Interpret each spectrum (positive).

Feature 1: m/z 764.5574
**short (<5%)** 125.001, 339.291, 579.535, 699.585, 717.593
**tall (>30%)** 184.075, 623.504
Likely formula C44H78NO7P ([M+H]+, ion C44H79NO7P+). A better scan would help confirm this. Estimated probability 0.74. RT 365 s.
Peak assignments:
- m/z 184.075 C5H15NO4P+

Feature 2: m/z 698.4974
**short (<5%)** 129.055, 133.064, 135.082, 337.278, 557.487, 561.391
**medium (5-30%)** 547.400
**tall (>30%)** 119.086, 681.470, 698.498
Best ion formula, uncertain: C42H68NO7+. Estimated probability 0.58. RT 367 s.
Peak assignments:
- m/z 119.086 C9H11+
- m/z 547.400 C33H55O6+
- m/z 681.470 C42H65O7+ (loss of NH3)
- m/z 698.498 C42H68NO7+ (precursor)
Chance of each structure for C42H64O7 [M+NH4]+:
- CCCCCCCCCCCCCCCCCC(=O)OCC(O)C1OC(c2ccc(C)c(C)c2)OC2COC(c3ccc(C)c(C)c3)OC21: 0.14
- something else: 0.86

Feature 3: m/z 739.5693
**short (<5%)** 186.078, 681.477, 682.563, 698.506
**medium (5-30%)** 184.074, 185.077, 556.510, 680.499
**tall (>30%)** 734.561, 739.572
Best ion formula, uncertain: C40H81N2NaO6P+. A better scan would help confirm this. Much of the strong signal is not assigned to this ion. RT 367 s.

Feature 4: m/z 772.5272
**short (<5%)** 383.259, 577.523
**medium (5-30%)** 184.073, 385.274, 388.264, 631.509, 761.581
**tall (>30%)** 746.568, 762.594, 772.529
The ion is C45H75NO7P+. Much of the strong signal is not assigned to this ion. RT 373 s.

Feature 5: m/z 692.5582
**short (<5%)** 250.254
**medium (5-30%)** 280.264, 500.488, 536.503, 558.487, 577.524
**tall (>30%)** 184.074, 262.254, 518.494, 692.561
Likely inorganic or metal-containing ion. A better scan would help confirm this. Estimated probability 0.72. RT 377 s.

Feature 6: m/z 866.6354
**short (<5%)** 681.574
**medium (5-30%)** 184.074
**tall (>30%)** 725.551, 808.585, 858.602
Best ion formula, uncertain: C42H92NO16+. Another ion of the same compound would help confirm this. RT 379 s.

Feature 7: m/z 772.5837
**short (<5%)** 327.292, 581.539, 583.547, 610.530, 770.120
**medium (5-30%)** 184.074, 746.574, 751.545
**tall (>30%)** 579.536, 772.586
Best ion formula, uncertain: C43H83NO8P+. RT 382 s.
Peak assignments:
- m/z 184.074 C5H15NO4P+
- m/z 579.536 C37H71O4+
- m/z 746.574 C41H81NO8P+ (loss of C2H2)
- m/z 772.586 C43H83NO8P+ (precursor)

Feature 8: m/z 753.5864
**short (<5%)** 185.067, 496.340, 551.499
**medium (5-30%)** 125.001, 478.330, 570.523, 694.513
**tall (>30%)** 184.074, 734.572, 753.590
Best ion formula, uncertain: C41H83N2NaO6P+. Estimated probability 0.78. RT 385 s.
Peak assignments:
- m/z 694.513 C38H74NNaO6P+ (loss of C3H9N)
- m/z 753.590 C41H83N2NaO6P+ (precursor)

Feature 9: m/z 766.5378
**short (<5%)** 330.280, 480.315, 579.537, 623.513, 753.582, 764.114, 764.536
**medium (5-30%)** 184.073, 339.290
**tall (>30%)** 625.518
The ion is C43H77NO8P+. RT 385 s.

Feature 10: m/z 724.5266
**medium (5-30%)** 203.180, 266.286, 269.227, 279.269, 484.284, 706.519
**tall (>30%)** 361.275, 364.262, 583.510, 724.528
Tentatively the lipid PE O-36:5 (C41H74NO7P, [M+H]+). Estimated probability 0.59. RT 395 s.
Peak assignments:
- m/z 203.180 C15H23+
- m/z 266.286 C18H36N+
- m/z 269.227 C20H29+
- m/z 279.269 C19H35O+
- m/z 361.275 C23H37O3+
- m/z 484.284 C25H43NO6P+
- m/z 583.510 C39H67O3+
- m/z 706.519 C41H73NO6P+ (loss of H2O)
- m/z 724.528 C41H75NO7P+ (precursor)

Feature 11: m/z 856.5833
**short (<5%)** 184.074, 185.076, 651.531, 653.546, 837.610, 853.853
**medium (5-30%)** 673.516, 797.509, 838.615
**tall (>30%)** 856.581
The ion is C48H84NNaO8P+. Estimated probability 0.94. RT 402 s.
Peak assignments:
- m/z 797.509 C45H75NaO8P+ (loss of C3H9N)
- m/z 856.581 C48H84NNaO8P+ (precursor)

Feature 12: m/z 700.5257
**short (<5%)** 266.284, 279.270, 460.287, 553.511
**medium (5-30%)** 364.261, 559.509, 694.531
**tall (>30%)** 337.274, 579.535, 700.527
Tentatively the lipid PE O-34:3 (C39H74NO7P, [M+H]+). Estimated probability 0.55. RT 402 s.
Peak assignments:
- m/z 279.270 C19H35O+
- m/z 337.274 C21H37O3+
- m/z 364.261 C18H39NO4P+
- m/z 460.287 C23H43NO6P+
- m/z 559.509 C37H67O3+
- m/z 579.535 C37H71O4+
- m/z 700.527 C39H75NO7P+ (precursor)

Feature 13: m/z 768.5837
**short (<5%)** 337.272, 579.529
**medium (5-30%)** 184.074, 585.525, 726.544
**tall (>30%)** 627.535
Best ion formula, uncertain: C44H83NO7P+. Estimated probability 0.75. RT 403 s.
Peak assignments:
- m/z 184.074 C5H15NO4P+
- m/z 585.525 C39H69O3+
- m/z 627.535 C41H71O4+
- m/z 726.544 C41H77NO7P+ (loss of C3H6)

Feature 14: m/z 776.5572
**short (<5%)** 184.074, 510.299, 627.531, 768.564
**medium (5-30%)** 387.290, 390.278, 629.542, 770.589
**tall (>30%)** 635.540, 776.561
The ion is C45H79NO7P+. RT 403 s.

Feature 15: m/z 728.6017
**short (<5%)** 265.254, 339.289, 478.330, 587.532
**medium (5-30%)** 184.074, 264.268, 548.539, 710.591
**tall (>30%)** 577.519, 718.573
Likely the lipid HexCer 36:1;O2 (C42H81NO8, [M+H]+). A better scan would help confirm this. Estimated probability 0.85. RT 405 s.
Peak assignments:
- m/z 264.268 C18H34N+
- m/z 548.539 C36H70NO2+
- m/z 577.519 C37H69O4+
- m/z 710.591 C42H80NO7+ (loss of H2O)

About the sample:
Organism or sample type: Mus musculus
Time: 1 year old
Genotype: ABCA1/ABCG1 double knockout, RPE specific (Tyrosinase Cre)
Method: QTOF positive mode
Sex: male
Material: retinal tissue
Study: Metabolomics Workbench ST000681 - GNPS - Retinal tissue knockout to study efflux of cholesterol (AGCA1/G1 double KO - TY and LysM cre)
Accession: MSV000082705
